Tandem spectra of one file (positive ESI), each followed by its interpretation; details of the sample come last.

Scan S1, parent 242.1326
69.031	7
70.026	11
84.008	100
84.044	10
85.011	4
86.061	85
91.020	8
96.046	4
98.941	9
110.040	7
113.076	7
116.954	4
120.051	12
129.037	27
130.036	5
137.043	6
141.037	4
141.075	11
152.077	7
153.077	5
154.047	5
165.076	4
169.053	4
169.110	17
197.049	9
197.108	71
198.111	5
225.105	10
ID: Precursor loses NH3 to 225.105. Low-mass fragments fit 84.044 C4H6NO+. Elutes at 1.1 min.

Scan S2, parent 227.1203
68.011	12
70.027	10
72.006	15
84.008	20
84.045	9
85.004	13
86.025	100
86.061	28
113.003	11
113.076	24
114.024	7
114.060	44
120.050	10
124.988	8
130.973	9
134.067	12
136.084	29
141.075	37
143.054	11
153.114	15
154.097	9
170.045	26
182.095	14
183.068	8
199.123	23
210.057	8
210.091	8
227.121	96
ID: Low-mass fragments fit 153.114 C7H13N4+, 84.045 C4H6NO+. Elutes at 1.2 min.

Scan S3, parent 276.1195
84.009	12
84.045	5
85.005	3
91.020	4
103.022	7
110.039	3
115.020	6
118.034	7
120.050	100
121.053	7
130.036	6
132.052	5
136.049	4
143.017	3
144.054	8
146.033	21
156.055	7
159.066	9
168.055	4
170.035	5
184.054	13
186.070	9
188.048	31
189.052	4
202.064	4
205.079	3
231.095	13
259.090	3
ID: Low-mass fragments fit 159.066 C8H7N4+. Elutes at 1.3 min.

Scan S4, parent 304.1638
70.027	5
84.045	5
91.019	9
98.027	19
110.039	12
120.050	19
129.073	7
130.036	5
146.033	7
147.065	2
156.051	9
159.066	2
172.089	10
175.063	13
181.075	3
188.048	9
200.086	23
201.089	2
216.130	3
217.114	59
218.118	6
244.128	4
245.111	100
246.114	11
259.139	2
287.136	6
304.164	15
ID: Probably not a sample metabolite as such: magnesium adduct ion, MgC14H29O3Cl+. A better scan would help confirm this. Confidence 0.77. Elutes at 0.8 min.

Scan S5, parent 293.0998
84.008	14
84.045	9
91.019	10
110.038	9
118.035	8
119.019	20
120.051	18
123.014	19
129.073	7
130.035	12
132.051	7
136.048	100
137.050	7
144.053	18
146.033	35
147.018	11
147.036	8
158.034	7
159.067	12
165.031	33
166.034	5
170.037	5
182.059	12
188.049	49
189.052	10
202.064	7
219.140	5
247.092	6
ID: Low-mass fragments fit 159.067 C8H7N4+, 84.008 C3H2NO2+. Elutes at 1.0 min.

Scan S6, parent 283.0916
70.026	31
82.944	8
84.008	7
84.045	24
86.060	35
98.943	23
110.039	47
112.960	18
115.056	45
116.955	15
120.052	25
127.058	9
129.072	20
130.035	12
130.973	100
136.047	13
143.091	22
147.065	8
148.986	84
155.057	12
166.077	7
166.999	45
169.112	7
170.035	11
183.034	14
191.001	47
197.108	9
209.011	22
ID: Low-mass fragments fit 86.060 C4H8NO+, 84.008 C3H2NO2+. Elutes at 1.5 min.

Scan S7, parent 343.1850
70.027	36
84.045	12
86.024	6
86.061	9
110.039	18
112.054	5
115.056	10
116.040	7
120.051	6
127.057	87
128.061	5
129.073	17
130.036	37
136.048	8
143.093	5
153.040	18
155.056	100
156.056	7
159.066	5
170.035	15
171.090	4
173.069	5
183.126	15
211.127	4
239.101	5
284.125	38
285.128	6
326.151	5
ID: Low-mass fragments fit 143.093 C5H11N4O+, 86.024 C3H4NO2+, 84.045 C4H6NO+. Elutes at 1.0 min.

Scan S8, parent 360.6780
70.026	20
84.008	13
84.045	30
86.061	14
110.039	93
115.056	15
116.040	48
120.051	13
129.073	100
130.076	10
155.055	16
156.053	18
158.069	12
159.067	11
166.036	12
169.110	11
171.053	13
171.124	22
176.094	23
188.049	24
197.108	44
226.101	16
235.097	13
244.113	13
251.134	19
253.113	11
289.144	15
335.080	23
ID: Low-mass fragments fit 84.008 C3H2NO2+. Elutes at 1.8 min.

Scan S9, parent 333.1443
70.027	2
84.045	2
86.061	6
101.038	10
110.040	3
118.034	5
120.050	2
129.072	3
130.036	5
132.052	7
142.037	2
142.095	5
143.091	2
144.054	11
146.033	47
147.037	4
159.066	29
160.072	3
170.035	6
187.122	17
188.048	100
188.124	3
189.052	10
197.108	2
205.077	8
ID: Low-mass fragments fit 159.066 C8H7N4+, 101.038 C8H5+. Elutes at 1.8 min.

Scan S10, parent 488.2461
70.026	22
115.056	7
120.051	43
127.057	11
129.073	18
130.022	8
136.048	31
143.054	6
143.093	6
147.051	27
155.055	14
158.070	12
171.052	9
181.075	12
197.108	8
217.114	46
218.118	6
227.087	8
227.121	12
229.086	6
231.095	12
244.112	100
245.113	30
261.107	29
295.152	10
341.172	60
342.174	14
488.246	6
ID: Low-mass fragments fit 143.093 C5H11N4O+. Elutes at 1.9 min.

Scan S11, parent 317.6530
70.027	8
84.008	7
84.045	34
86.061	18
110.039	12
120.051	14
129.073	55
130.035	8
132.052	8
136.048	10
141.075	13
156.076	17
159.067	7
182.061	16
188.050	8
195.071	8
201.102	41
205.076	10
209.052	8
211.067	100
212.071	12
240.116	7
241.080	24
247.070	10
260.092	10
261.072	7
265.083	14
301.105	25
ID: Low-mass fragments fit 84.045 C4H6NO+, 84.008 C3H2NO2+. Elutes at 1.4 min.

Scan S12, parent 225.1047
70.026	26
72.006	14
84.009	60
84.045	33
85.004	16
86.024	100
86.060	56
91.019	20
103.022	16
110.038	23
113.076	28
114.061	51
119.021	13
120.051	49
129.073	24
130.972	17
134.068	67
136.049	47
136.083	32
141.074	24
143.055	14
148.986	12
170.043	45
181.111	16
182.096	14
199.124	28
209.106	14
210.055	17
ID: Low-mass fragments fit 86.060 C4H8NO+, 84.045 C4H6NO+. Elutes at 1.2 min.

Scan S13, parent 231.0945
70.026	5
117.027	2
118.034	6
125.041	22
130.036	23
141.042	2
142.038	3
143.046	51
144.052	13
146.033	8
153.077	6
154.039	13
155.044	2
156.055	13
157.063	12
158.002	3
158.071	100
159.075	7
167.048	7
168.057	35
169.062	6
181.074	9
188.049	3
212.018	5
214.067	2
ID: No confident match or formula. Elutes at 1.9 min.

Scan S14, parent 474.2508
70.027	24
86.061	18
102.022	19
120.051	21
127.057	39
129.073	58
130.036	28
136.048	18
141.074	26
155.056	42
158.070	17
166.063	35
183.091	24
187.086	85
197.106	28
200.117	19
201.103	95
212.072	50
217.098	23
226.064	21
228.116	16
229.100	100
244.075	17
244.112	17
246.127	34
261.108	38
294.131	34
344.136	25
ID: Unknown. Elutes at 1.6 min.

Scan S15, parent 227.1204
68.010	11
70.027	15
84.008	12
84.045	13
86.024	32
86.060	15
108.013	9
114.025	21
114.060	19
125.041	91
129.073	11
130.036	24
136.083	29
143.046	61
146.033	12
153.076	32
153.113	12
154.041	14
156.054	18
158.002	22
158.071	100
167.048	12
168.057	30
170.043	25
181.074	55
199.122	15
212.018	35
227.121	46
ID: Low-mass fragments fit 86.060 C4H8NO+. Elutes at 1.9 min.

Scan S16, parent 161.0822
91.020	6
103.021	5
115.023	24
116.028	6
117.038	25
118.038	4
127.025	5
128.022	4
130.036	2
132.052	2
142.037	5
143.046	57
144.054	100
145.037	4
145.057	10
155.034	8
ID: No confident match or formula. Elutes at 1.2 min.

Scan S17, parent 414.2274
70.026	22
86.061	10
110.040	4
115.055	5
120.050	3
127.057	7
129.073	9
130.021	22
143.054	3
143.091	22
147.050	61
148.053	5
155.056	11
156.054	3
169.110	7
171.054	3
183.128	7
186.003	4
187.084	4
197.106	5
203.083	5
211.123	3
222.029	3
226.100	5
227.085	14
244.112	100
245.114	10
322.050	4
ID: Probably not a sample metabolite as such: magnesium adduct ion, MgC18H36N3O4S+. Confidence 0.63. Elutes at 1.0 min.

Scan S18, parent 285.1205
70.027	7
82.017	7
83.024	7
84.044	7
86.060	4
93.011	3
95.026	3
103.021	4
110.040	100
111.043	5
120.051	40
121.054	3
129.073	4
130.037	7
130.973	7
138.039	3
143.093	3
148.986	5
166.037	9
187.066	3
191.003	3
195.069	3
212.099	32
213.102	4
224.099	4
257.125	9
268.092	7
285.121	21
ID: Low-mass fragments fit 84.044 C4H6NO+, 83.024 C3H3N2O+. Elutes at 0.9 min.

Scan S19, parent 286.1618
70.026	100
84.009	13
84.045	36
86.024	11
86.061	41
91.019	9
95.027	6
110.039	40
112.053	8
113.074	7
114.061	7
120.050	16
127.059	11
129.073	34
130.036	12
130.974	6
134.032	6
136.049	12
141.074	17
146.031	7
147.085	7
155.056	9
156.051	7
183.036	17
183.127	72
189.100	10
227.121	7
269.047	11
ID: Low-mass fragments fit 86.024 C3H4NO2+, 84.045 C4H6NO+. Elutes at 1.2 min.

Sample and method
Organism or sample type: Staphylococcus sp.
Acquired on: impact HD
Extract: SPE HLB, 100% MeOH elution
Setting: human skin isolate
Material: culture extract of skin isolate
Medium: TSB
Study: Human Skin Microbiome Isolates
Accession: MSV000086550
